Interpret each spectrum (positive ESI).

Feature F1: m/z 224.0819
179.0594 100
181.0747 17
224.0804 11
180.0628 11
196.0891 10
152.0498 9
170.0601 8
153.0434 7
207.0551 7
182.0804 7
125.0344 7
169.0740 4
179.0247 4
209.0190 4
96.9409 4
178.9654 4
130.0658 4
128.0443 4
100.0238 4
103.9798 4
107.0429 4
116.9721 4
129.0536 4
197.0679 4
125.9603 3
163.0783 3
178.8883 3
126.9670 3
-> Likely phenazine-1-carboxamide, NC(=O)c1cccc2nc3ccccc3nc12 (C13H9N3O, [M+H]+). Likely class: Diazanaphthalenes. Estimated probability 0.88. Eluted at 1355 s.
Peaks: m/z 224.0804 precursor | m/z 207.0551 C13H7N2O+ (loss of NH3) | m/z 181.0747 C12H9N2+ (loss of HNCO) | m/z 179.0594 C12H7N2+ (loss of CH3NO) | m/z 170.0601 C11H8NO+ (loss of C2H2N2) | m/z 152.0498 C11H6N+ (loss of C2H4N2O)
Chance of each structure for C13H9N3O [M+H]+: phenazine-1-carboxamide, NC(=O)c1cccc2nc3ccccc3nc12: 88% | other: 12%

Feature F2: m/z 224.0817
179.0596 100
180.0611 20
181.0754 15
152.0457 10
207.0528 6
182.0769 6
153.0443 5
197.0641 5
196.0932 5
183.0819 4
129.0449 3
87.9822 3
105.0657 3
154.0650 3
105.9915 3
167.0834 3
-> Ion C13H10N3O+, likely [M+H]+ of C13H9N3O; structure open. A better scan would help confirm this. Estimated probability 0.70. Eluted at 1357 s.
Peaks: m/z 181.0754 C12H9N2+ (loss of HNCO) | m/z 179.0596 C12H7N2+ (loss of CH3NO)
Chance of each structure for C13H9N3O [M+H]+: phenazine-1-carboxamide, NC(=O)c1cccc2nc3ccccc3nc12: 28% | other: 72%

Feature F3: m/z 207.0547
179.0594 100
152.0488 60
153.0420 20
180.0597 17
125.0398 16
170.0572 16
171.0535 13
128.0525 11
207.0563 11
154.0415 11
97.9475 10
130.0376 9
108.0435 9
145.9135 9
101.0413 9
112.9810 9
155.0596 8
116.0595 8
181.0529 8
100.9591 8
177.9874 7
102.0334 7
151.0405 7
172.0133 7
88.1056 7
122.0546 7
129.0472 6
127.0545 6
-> Composition C13H7N2O+; not identified further. A better scan would help confirm this. Estimated probability 0.97. Eluted at 1373 s.
Peaks: m/z 207.0563 precursor | m/z 179.0594 C12H7N2+ (loss of CO) | m/z 152.0488 C11H6N+ (loss of C2HNO) | m/z 102.0334 C7H4N+
Chance of each structure for C13H8N2O2 [M+H-H2O]+: phenazine-1-carboxylic acid, O=C(O)c1cccc2nc3ccccc3nc12: 30% | other: 70%

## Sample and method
Organism or sample type: Pseudomonas aeruginosa
Mass spectrometer: maXis
Preparation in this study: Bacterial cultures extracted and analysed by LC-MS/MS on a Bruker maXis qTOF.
Genotype: phzF2 transposon insertion mutant
Strain: PAO1 phzF2 transposon mutant
Title: Paeruginosa PAO1 - PhzF2 metabolomics
